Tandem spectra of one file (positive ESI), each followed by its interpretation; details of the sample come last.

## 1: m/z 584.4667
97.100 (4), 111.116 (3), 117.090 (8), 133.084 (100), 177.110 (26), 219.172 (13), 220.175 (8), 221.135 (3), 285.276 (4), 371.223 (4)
[M+NH4]+ of C30H62O9; a weak lead is CCCCCCCCCCCCCCOCCOCCOCCOCCOCCOCCOCCOCCO or something close to it. Class: Organooxygen compounds. tR 22.9 min.
Annotated peaks: m/z 219.172 C15H23O+; m/z 177.110 C8H17O4+; m/z 133.084 C6H13O3+; m/z 117.090 C6H13O2+; m/z 97.100 C7H13+
Structure candidates for C30H62O9 [M+NH4]+, most likely first: 0.31 CCCCCCCCCCCCCCOCCOCCOCCOCCOCCOCCOCCOCCO; 0.69 other

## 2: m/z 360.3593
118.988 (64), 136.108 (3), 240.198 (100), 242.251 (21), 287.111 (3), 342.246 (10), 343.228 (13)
The ion is C25H46N+. This scan alone may not settle the call. Some main peaks are unassigned, so the spectrum may be mixed. tR 23.0 min.

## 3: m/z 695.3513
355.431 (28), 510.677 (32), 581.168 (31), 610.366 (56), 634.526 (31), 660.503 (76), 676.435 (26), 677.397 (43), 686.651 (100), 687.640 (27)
Best ion formula, uncertain: C35H57N2O8P2+. This ion alone may not settle the call. Some main peaks are unassigned, so the spectrum may be mixed. tR 23.2 min.

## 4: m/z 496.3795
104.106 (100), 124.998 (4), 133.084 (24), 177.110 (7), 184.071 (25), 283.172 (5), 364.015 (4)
Best ion formula, uncertain: C25H54NO8+. This spectrum alone may not be enough to confirm it. tR 23.9 min.
Annotated peaks: m/z 283.172 C12H27O7+; m/z 184.071 C9H12O4+•; m/z 177.110 C8H17O4+; m/z 133.084 C6H13O3+

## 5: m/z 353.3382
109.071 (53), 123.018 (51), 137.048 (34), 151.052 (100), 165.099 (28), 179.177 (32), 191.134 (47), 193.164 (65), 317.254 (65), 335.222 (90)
The ion is C23H45O2+. This scan alone may not settle the call. Some main peaks are unassigned, so the spectrum may be mixed. tR 24.1 min.

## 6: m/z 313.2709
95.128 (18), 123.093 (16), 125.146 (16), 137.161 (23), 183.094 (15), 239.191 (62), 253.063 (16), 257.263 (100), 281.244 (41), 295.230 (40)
The ion is C19H37O3+. This scan alone may not settle the call. Some main peaks are unassigned, so the spectrum may be mixed. tR 24.5 min.

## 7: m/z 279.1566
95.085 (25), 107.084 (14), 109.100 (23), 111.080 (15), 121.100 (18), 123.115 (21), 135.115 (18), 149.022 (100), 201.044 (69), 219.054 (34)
C16H23O4+; most likely C16H22O4 as [M+H]+. No structure assigned. Class: Benzene and substituted derivatives. tR 24.6 min.
Annotated peaks: m/z 149.022 C8H5O3+; m/z 135.115 C10H15+; m/z 123.115 C9H15+; m/z 121.100 C9H13+; m/z 111.080 C7H11O+; m/z 109.100 C8H13+; m/z 107.084 C8H11+; m/z 95.085 C7H11+
Structure candidates for C16H22O4 [M+H]+, most likely first: 0.30 Dibutyl phthalate, CCCCOC(=O)c1ccccc1C(=O)OCCCC; 0.07 Diisobutyl phthalate, CC(C)COC(=O)c1ccccc1C(=O)OCC(C)C; 0.63 other

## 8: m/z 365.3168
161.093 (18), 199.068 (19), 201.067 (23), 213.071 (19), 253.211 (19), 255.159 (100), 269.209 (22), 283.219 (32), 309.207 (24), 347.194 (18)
The ion is C27H41+. This ion alone may not settle the call. Some main peaks are unassigned, so the spectrum may be mixed. tR 24.8 min.

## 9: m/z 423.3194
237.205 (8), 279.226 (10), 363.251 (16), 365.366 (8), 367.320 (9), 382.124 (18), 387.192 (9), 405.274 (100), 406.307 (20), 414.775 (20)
The ion is C27H44NaO2+. This ion alone may not settle the call. Some main peaks are unassigned, so the spectrum may be mixed. tR 24.9 min.

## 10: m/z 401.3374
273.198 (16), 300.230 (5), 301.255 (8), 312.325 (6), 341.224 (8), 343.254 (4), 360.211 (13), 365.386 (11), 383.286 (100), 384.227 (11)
The ion is C27H45O2+. This scan alone may not settle the call. Some main peaks are unassigned, so the spectrum may be mixed. tR 24.9 min.

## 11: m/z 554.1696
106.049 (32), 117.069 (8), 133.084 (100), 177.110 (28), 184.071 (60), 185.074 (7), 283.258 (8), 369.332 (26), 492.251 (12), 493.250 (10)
Fragments with one fitting formula: 133.084 C6H13O3+, 106.049 C3H8NO3+. No confident formula. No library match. tR 25.4 min.

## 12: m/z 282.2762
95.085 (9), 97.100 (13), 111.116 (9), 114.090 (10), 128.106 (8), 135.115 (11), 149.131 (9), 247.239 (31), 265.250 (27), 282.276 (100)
A weak lead: FA 18:1 amide, C18H35NO, [M+H]+. tR 25.4 min.
Annotated peaks: m/z 282.276 precursor; m/z 265.250 C18H33O+; m/z 247.239 C18H31+; m/z 149.131 C11H17+; m/z 135.115 C10H15+; m/z 128.106 C7H14NO+; m/z 114.090 C6H12NO+; m/z 111.116 C8H15+; m/z 97.100 C7H13+; m/z 95.085 C7H11+

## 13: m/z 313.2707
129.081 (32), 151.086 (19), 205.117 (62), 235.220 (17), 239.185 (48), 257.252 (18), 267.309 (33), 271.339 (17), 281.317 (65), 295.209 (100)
Best ion formula, uncertain: C19H37O3+. This scan alone may not settle the call. Some main peaks are unassigned, so the spectrum may be mixed. tR 25.6 min.

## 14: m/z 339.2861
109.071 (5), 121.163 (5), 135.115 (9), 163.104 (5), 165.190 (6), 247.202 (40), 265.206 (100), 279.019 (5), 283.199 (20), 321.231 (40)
The ion is C21H39O3+. This scan alone may not settle the call. Some main peaks are unassigned, so the spectrum may be mixed. tR 25.7 min.

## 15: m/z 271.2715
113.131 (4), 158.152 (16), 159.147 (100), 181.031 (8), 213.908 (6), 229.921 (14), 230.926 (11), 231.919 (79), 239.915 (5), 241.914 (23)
Fragments with one fitting formula: 159.147 C8H19N2O+, 158.152 C9H20NO+. No confident formula. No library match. tR 26.0 min.

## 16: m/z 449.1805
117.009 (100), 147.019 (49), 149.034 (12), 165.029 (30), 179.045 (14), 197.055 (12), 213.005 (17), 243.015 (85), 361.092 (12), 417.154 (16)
Best ion formula, uncertain: C20H35O7P2+. tR 26.6 min.
Annotated peaks: m/z 417.154 C19H31O6P2+; m/z 361.092 C15H23O6P2+; m/z 243.015 C6H13O6P2+; m/z 213.005 C5H11O5P2+; m/z 179.045 C6H12O4P+; m/z 165.029 C5H10O4P+; m/z 149.034 C5H10O3P+; m/z 147.019 C5H8O3P+

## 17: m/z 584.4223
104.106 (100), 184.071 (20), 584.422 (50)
Fragments with one fitting formula: 104.106 C5H14NO+. Ranked ion formulas (unconfirmed): C29H63NO8P+, score 0.30. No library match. tR 26.8 min.

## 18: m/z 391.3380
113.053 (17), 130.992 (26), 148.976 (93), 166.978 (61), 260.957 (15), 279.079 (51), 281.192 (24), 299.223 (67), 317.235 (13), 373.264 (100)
The ion is C22H47O5+. This scan alone may not settle the call. Some main peaks are unassigned, so the spectrum may be mixed. tR 26.9 min.

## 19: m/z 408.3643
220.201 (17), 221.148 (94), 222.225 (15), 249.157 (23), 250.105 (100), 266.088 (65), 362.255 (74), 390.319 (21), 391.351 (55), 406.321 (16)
Best ion formula, uncertain: C22H50NO5+. This ion alone may not settle the call. Some main peaks are unassigned, so the spectrum may be mixed. tR 26.9 min.

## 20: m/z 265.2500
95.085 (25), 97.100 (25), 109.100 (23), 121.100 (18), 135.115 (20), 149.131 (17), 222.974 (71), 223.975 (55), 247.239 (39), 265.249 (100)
The ion is C18H33O+. tR 27.0 min.
Annotated peaks: m/z 265.249 precursor; m/z 247.239 C18H31+; m/z 149.131 C11H17+; m/z 135.115 C10H15+; m/z 121.100 C9H13+; m/z 109.100 C8H13+; m/z 97.100 C7H13+; m/z 95.085 C7H11+

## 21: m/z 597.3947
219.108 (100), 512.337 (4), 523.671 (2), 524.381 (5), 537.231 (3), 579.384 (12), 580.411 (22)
Neutral losses: H2O to 579.384. Ranked ion formulas (unconfirmed): C34H53N4O5+, score 0.09. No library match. tR 27.1 min.

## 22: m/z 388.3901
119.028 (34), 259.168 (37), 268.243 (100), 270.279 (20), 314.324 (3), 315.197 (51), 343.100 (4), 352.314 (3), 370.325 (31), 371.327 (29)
The ion is C27H50N+. This scan alone may not settle the call. Some main peaks are unassigned, so the spectrum may be mixed. tR 27.2 min.

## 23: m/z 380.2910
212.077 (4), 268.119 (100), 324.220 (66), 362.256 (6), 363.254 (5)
The ion is C26H38NO+. This scan alone may not settle the call. Some main peaks are unassigned, so the spectrum may be mixed. tR 27.7 min.

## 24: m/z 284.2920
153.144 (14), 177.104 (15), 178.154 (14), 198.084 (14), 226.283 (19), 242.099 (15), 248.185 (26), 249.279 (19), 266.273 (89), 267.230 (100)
Best ion formula, uncertain: C18H38NO+. tR 27.8 min.

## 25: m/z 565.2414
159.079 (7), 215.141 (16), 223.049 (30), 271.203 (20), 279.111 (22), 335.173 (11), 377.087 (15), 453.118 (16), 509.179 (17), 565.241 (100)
Best ion formula, uncertain: C29H43O7P2+. tR 27.9 min.
Annotated peaks: m/z 565.241 precursor; m/z 509.179 C25H35O7P2+; m/z 453.118 C21H27O7P2+; m/z 377.087 C15H23O7P2+; m/z 335.173 C19H28O3P+; m/z 279.111 C15H20O3P+; m/z 271.203 C19H27O+; m/z 223.049 C11H12O3P+; m/z 215.141 C15H19O+; m/z 159.079 C11H11O+

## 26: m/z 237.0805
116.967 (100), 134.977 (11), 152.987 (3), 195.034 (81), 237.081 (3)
Likely calcium adduct ion: CaC8H21O3S+. tR 28.0 min.

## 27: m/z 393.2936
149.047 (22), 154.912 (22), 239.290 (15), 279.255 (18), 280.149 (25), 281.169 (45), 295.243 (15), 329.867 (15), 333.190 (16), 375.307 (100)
Best ion formula, uncertain: C22H42NaO4+. This ion alone may not settle the call. tR 28.4 min.

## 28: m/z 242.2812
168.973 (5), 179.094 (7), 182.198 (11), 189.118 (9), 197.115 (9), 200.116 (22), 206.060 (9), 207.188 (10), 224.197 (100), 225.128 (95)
Best ion formula, uncertain: C16H36N+. This scan alone may not settle the call. Some main peaks are unassigned, so the spectrum may be mixed. tR 28.5 min.

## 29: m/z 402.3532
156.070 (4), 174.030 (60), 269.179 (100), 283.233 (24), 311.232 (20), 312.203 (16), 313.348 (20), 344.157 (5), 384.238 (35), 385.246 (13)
The ion is C23H48NO4+. This scan alone may not settle the call. Some main peaks are unassigned, so the spectrum may be mixed. tR 28.6 min.

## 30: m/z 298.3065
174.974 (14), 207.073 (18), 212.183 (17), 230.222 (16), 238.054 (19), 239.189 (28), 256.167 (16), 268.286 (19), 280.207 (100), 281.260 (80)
Best ion formula, uncertain: C19H40NO+. This scan alone may not settle the call. tR 28.8 min.

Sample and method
Source: Homo sapiens
MS platform: LTQ Orbitrap Velos
Preparation in this study: MPLEx chloroform/methanol extraction of cell monolayers; lipid (organic) phase analysed by LC-MS/MS on an LTQ Orbitrap Velos, positive mode, C18 (HSST3) column.
Study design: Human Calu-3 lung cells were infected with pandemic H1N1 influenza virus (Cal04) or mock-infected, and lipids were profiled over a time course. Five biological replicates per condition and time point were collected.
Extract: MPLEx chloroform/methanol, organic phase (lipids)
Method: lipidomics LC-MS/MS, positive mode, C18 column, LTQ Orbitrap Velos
Treatment: pandemic H1N1 influenza virus (Cal04)
Time: 24 h
Material: cultured lung cells, lipid extract
Strain: Calu-3
Data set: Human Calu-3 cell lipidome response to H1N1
Keywords: omics, lipidomics, H7N9
